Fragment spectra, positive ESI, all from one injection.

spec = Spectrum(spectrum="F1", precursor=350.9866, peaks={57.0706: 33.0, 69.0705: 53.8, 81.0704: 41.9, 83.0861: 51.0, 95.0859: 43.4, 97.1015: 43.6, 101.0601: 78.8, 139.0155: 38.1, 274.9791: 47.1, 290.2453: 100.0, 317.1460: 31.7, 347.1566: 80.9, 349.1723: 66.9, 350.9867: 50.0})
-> By mass alone: 101.0601 C5H9O2+, 97.1015 C7H13+, 95.0859 C7H11+, 83.0861 C6H11+, 81.0704 C6H9+, 69.0705 C5H9+. Retention time: 2346 s.

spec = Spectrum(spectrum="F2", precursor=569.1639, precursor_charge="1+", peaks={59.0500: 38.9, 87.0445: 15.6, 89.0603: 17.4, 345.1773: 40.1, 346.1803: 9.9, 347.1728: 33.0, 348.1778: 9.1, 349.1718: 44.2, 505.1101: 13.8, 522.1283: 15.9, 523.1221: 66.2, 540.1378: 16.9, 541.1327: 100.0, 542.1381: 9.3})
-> By mass alone: 89.0603 C4H9O2+, 87.0445 C4H7O2+. Often a marker: 89.0603 (polyethylene glycol unit); isomers are possible. Retention time: 2349 s.

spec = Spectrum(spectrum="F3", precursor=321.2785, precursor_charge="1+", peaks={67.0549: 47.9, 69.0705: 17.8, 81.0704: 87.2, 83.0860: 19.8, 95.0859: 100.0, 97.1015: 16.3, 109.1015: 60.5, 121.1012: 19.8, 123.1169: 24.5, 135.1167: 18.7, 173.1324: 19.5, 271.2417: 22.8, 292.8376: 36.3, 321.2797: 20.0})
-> Tentatively the lipid FA 20:2;O methyl ester (C21H38O3, [M+H-H2O]+). Retention time: 2339 s.
Peak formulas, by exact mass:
- 67.0549 C5H7+
- 69.0705 C5H9+
- 81.0704 C6H9+
- 83.0860 C6H11+
- 95.0859 C7H11+
- 97.1015 C7H13+
- 109.1015 C8H13+
- 121.1012 C9H13+
- 123.1169 C9H15+
- 135.1167 C10H15+
- 173.1324 C13H17+
- 321.2797 C21H37O2+ precursor

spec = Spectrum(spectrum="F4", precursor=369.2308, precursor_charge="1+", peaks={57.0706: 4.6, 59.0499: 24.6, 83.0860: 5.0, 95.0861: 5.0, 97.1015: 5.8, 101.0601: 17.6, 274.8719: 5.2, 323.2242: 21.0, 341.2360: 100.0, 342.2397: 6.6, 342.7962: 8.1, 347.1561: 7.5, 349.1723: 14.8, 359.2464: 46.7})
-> Neutral losses: CO to 341.2360. By mass alone: 101.0601 C5H9O2+, 97.1015 C7H13+, 95.0861 C7H11+. Retention time: 2344 s.

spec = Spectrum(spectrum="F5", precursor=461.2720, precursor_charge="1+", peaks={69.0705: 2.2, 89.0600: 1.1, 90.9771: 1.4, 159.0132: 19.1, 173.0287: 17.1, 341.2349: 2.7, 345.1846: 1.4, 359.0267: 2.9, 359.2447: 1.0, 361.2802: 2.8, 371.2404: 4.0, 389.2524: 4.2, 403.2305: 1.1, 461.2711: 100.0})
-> By mass alone: 89.0600 C4H9O2+, 69.0705 C5H9+. Retention time: 2342 s.

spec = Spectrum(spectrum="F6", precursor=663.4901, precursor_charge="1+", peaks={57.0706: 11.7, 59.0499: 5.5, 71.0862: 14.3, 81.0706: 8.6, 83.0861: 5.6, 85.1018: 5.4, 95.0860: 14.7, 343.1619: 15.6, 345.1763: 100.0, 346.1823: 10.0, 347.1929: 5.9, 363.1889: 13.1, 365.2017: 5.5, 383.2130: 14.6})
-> By mass alone: 95.0860 C7H11+, 85.1018 C6H13+, 83.0861 C6H11+, 81.0706 C6H9+, 71.0862 C5H11+. Retention time: 2337 s.

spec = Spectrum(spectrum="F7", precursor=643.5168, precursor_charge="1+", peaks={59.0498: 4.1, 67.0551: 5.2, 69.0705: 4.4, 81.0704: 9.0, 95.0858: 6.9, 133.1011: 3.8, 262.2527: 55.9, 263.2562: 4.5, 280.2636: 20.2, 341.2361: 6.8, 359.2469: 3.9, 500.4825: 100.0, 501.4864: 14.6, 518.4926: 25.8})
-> [M+H]+ of C36H71N2O5P; a weak lead is CCCCCCCCCC=CCCC=CC(O)C(COP(=O)(O)CCN)NC(=O)CCCCCCCCCCCCCCC or something close to it. Class: Sphingolipids. Retention time: 2350 s.
Structure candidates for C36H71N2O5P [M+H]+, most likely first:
- CCCCCCCCCC=CCCC=CC(O)C(COP(=O)(O)CCN)NC(=O)CCCCCCCCCCCCCCC, p=0.38
- something else, p=0.62
Peak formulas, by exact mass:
- 59.0498 C3H7O+
- 67.0551 C5H7+
- 69.0705 C5H9+
- 81.0704 C6H9+
- 95.0858 C7H11+
- 262.2527 C18H32N+
- 280.2636 C18H34NO+
- 500.4825 C34H62NO+

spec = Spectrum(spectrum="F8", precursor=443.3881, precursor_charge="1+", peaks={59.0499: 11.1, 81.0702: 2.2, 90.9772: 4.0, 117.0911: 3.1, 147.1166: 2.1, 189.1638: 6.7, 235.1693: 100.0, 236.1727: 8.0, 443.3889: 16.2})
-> Best ion formula, uncertain: C30H51O2+. Retention time: 2341 s.
Peak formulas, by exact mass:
- 59.0499 C3H7O+
- 189.1638 C14H21+
- 235.1693 C15H23O2+
- 443.3889 C30H51O2+ precursor

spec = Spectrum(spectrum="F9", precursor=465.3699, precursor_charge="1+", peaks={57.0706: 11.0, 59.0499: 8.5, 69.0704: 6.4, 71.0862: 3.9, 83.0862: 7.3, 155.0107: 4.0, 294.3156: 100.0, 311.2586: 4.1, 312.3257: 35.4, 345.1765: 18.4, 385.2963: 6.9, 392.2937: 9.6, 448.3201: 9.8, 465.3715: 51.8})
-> By mass alone: 83.0862 C6H11+, 69.0704 C5H9+. Retention time: 2344 s.

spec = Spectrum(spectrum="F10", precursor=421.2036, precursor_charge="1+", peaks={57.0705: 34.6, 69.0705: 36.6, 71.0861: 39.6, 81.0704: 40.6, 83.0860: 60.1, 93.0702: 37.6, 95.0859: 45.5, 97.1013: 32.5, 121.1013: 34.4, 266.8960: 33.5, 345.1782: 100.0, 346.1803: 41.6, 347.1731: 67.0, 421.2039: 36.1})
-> By mass alone: 121.1013 C9H13+, 97.1013 C7H13+, 95.0859 C7H11+, 93.0702 C7H9+, 83.0860 C6H11+, 81.0704 C6H9+, 71.0861 C5H11+, 69.0705 C5H9+, 57.0705 C4H9+. Retention time: 2340 s.

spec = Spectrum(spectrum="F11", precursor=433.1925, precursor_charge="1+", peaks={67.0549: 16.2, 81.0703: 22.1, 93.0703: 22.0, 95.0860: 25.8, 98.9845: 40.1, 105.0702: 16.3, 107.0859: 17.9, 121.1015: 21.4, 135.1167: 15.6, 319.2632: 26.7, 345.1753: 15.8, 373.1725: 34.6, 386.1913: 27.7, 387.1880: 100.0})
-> Neutral losses: CH2O2 to 387.1880, C2H4O2 to 373.1725. By mass alone: 135.1167 C10H15+, 121.1015 C9H13+, 107.0859 C8H11+, 105.0702 C8H9+, 95.0860 C7H11+, 93.0703 C7H9+, 81.0703 C6H9+, 67.0549 C5H7+. Retention time: 2338 s.

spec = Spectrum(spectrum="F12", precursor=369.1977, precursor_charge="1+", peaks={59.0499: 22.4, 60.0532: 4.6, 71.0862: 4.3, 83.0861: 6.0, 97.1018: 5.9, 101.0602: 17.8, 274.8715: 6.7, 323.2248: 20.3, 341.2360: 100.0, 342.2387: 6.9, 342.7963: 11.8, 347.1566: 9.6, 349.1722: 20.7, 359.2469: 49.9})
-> By mass alone: 101.0602 C5H9O2+, 97.1018 C7H13+, 83.0861 C6H11+. Retention time: 2337 s.

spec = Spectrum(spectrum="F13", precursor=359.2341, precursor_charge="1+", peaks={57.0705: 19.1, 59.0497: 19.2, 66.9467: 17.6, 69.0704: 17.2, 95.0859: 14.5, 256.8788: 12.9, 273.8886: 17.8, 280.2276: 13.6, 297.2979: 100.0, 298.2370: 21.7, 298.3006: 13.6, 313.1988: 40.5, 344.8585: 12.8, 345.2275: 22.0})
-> Best ion formula, uncertain: C21H36KO2+. Another ion of the same compound would help confirm this. Retention time: 2350 s.

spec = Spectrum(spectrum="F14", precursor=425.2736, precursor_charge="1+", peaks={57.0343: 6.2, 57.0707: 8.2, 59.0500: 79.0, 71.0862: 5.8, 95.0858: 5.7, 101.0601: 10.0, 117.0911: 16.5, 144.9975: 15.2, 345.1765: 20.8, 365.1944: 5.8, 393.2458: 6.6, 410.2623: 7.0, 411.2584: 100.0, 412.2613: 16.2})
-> By mass alone: 117.0911 C6H13O2+, 101.0601 C5H9O2+, 95.0858 C7H11+, 71.0862 C5H11+. Retention time: 2339 s.

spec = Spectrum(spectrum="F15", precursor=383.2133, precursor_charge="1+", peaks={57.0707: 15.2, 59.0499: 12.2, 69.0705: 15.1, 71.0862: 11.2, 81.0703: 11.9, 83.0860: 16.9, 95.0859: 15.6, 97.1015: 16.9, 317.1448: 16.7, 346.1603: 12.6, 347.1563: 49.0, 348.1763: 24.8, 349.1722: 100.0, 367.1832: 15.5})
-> Neutral losses: H2O + NH3 to 348.1763. By mass alone: 97.1015 C7H13+, 95.0859 C7H11+, 83.0860 C6H11+, 81.0703 C6H9+, 71.0862 C5H11+, 69.0705 C5H9+. Retention time: 2341 s.

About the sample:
Organism: Bathymodiolus gladius
Mass spectrometer: Q Exactive
Preparation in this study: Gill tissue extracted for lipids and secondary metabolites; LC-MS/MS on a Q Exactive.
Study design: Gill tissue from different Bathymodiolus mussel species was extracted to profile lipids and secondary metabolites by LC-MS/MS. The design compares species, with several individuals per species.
Material: gill tissue
Study: Bathymodiolus comp
Tags: metabolomics
Repository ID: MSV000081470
